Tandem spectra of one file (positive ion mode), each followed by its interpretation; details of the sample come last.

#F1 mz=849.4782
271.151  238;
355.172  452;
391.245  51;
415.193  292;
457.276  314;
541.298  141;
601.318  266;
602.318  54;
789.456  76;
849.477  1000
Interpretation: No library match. No confident formula. Precursor loses C2H4O2 to 789.456. It comes off at 6.2 min.

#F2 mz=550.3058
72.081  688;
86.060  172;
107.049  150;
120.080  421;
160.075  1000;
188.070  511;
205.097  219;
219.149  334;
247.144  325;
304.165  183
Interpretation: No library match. No confident formula. Low-mass fragments fit 120.080 C8H10N+, 107.049 C7H7O+, 86.060 C4H8NO+, 72.081 C4H10N+. It comes off at 6.2 min.

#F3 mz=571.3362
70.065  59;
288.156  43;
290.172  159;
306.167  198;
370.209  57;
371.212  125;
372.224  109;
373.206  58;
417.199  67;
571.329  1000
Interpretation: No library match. No confident formula. Low-mass fragments fit 70.065 C4H8N+. It comes off at 6.3 min.

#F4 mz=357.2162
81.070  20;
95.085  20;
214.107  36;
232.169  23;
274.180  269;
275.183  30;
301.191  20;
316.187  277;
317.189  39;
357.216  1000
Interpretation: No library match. No confident formula. Low-mass fragments fit 95.085 C7H11+, 81.070 C6H9+. It comes off at 6.3 min.

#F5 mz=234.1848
68.049  120 (C4H6N+);
70.065  392 (C4H8N+);
81.070  212 (C6H9+);
95.085  258 (C7H11+);
96.044  801 (C5H6NO+);
107.085  109 (C8H11+);
109.101  298 (C8H13+);
137.132  141 (C10H17+ (loss of C5H7NO));
147.116  178 (C11H15+ (loss of C4H9NO));
234.185  1000 (C15H24NO+ precursor)
Interpretation: Ion C15H24NO+, likely [M+H]+ of C15H23NO; structure open. It comes off at 6.1 min.

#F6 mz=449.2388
70.065  154 (C4H8N+);
81.070  15 (C6H9+);
198.052  94 (C9H10O5+•);
266.138  13 (C14H20NO4+);
267.110  61 (C13H17NO5+•);
274.177  30;
294.206  23 (C17H28NO3+);
323.136  205 (C16H21NO6+•);
324.137  19;
449.240  1000 (C22H33N4O6+ precursor)
Interpretation: Tentative composition C22H33N4O6+. This spectrum alone may not be enough to confirm it. It comes off at 6.4 min.

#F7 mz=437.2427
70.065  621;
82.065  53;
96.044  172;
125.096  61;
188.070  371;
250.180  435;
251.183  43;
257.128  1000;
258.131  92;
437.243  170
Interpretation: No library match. Tentative formulas, best first: C26H33N2O4+, score 0.46. Low-mass fragments fit 125.096 C8H13O+, 96.044 C5H6NO+, 82.065 C5H8N+, 70.065 C4H8N+. It comes off at 6.2 min.

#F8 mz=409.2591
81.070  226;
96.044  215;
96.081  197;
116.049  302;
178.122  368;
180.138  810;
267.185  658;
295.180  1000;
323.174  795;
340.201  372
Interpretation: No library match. Tentative formulas, best first: C24H33N4O2+, score 0.41. Low-mass fragments fit 116.049 C8H6N+, 96.081 C6H10N+, 96.044 C5H6NO+, 81.070 C6H9+. It comes off at 6.1 min.

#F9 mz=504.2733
107.049  411 (C7H7O+);
202.086  196 (C12H12NO2+);
267.174  805 (C19H23O+);
268.177  94;
285.184  1000 (C19H25O2+);
286.188  105;
305.164  111;
469.236  110 (C31H33O4+ (loss of H2O + NH3));
487.245  122 (C31H35O5+ (loss of NH3));
504.267  180 (C31H38NO5+ precursor)
Interpretation: Ion C31H38NO5+, likely [M+H]+ of C31H37NO5; structure open. It comes off at 6.3 min.

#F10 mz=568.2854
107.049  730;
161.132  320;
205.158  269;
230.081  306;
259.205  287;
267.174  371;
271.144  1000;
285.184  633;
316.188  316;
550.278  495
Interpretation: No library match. No confident formula. Low-mass fragments fit 161.132 C12H17+, 107.049 C7H7O+. It comes off at 6.2 min.

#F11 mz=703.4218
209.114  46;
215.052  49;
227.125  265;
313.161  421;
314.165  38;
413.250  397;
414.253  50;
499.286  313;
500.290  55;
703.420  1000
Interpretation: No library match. No confident formula. It comes off at 6.3 min.

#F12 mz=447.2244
70.065  166 (C4H8N+);
198.052  33 (C10H9NNaO2+);
267.109  65 (C14H16N2NaO2+);
269.190  39 (C19H25O+);
272.161  41 (C15H23NNaO2+);
287.200  61 (C19H27O2+);
293.089  63 (C15H14N2NaO3+);
392.065  34;
429.297  36;
447.224  1000 (C25H32N2NaO4+ precursor)
Interpretation: Ion C25H32N2NaO4+, likely [M+Na]+ of C25H32N2O4; structure open. Another ion of the same compound would help confirm this. It comes off at 6.2 min.

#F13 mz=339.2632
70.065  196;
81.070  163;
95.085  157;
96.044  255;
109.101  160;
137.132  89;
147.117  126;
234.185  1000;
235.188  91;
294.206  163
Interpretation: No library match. Tentative formulas, best first: C19H35N2O3+, score 0.81. The first would be C19H34N2O3 as [M+H]+. Under C19H35N2O3+: peaks explained: 294.206 C17H28NO3+, 234.185 C15H24NO+, 147.117 C11H15+, 137.132 C10H17+, 109.101 C8H13+, 96.044 C5H6NO+, 95.085 C7H11+, 81.070 C6H9+, 70.065 C4H8N+. Precursor loses C2H7N to 294.206. It comes off at 6.1 min.

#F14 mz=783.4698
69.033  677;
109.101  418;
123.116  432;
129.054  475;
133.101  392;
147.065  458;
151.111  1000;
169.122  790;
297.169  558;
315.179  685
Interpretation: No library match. No confident formula. Low-mass fragments fit 169.122 C10H17O2+, 151.111 C10H15O+, 147.065 C6H11O4+, 133.101 C10H13+, 129.054 C6H9O3+, 123.116 C9H15+, 109.101 C8H13+, 69.033 C4H5O+. It comes off at 6.4 min.

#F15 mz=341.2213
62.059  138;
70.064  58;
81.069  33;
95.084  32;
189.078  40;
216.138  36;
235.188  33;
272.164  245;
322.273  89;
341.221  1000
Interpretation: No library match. No confident formula. It comes off at 6.2 min.

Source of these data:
Organism listed for the study: Alternaria
Acquired on: Q Exactive
Time: 3 weeks
Extract: ethyl acetate
Material: fungal culture extract
Method: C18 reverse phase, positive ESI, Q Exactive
Dataset: Chemical and Genetic Fungal Diversity
Keywords: LCMS, ALTERNARIA
